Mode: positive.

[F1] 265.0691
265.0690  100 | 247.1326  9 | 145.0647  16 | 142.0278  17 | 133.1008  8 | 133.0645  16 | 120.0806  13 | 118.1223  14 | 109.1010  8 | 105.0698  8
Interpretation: Best ion formula, uncertain: C12H10N4NaO2+. Another ion of the same compound would help confirm this. Eluted at 162 s.

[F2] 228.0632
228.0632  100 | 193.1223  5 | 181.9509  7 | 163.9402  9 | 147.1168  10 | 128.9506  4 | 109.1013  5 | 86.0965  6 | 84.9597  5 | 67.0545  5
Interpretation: Likely iron adduct ion: FeC4H18N3O4+. This scan alone may not settle the call. Confidence 0.75. Eluted at 162 s.

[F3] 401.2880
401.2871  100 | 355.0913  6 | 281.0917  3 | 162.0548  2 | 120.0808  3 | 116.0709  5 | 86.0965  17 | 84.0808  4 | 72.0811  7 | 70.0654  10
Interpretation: Small ions: 120.0808 C8H10N+, 116.0709 C5H10NO2+, 86.0965 C5H12N+, 84.0808 C5H10N+, 72.0811 C4H10N+, 70.0654 C4H8N+. Often a marker: 120.0808 (phenylalanine immonium), 86.0965 (leucine or isoleucine immonium), 84.0808 (lysine or pipecolate immonium); isomers are possible. Formula: undetermined. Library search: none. Eluted at 163 s.

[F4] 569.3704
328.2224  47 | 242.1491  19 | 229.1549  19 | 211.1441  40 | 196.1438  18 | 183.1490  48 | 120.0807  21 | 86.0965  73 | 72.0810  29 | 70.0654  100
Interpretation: Small ions: 120.0807 C8H10N+, 86.0965 C5H12N+, 72.0810 C4H10N+, 70.0654 C4H8N+. Often a marker: 120.0807 (phenylalanine immonium), 86.0965 (leucine or isoleucine immonium), 70.0654 (proline immonium); isomers are possible. Formula: undetermined. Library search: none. Eluted at 164 s.

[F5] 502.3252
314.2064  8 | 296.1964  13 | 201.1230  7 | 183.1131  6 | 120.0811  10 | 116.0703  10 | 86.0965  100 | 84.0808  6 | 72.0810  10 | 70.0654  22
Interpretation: Likely formula C23H43N5O7 ([M+H]+, ion C23H44N5O7+). This scan alone may not settle the call. Confidence 0.78. Eluted at 164 s.
Assigned peaks: 314.2064: C15H28N3O4+ (loss of C8H16N2O3) | 296.1964: C15H26N3O3+ | 201.1230: C9H17N2O3+ | 183.1131: C9H15N2O2+ | 120.0811: C8H10N+ | 116.0703: C5H10NO2+ | 86.0965: C5H12N+ | 84.0808: C5H10N+ | 72.0810: C4H10N+ | 70.0654: C4H8N+

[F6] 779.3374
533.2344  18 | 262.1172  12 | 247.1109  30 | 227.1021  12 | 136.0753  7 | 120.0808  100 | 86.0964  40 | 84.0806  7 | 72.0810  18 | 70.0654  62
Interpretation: Best ion formula, uncertain: C34H51N8O11S+. Confidence 0.74. Eluted at 164 s.
Assigned peaks: 136.0753: C8H10NO+ | 120.0808: C8H10N+ | 86.0964: C5H12N+ | 84.0806: C5H10N+ | 72.0810: C4H10N+ | 70.0654: C4H8N+

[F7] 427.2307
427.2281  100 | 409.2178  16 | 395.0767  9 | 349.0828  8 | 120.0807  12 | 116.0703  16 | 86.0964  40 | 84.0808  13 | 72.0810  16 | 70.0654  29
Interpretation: Small ions: 120.0807 C8H10N+, 116.0703 C5H10NO2+, 86.0964 C5H12N+, 84.0808 C5H10N+, 72.0810 C4H10N+, 70.0654 C4H8N+. Often a marker: 120.0807 (phenylalanine immonium), 86.0964 (leucine or isoleucine immonium), 84.0808 (lysine or pipecolate immonium); isomers are possible. Formula: undetermined. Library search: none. Eluted at 164 s.

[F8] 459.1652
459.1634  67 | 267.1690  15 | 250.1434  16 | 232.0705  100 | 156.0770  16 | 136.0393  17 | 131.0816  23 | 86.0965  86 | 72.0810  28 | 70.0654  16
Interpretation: Small ions: 86.0965 C5H12N+, 72.0810 C4H10N+, 70.0654 C4H8N+. Often a marker: 86.0965 (leucine or isoleucine immonium), 70.0654 (proline immonium); isomers are possible. Formula: undetermined. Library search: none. Eluted at 165 s.

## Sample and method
Organism or sample type: Mus musculus
MS platform: Q Exactive
Material: feces
Method: C18 UHPLC, Q Exactive, positive mode
Strain: C57BL/6N
Project: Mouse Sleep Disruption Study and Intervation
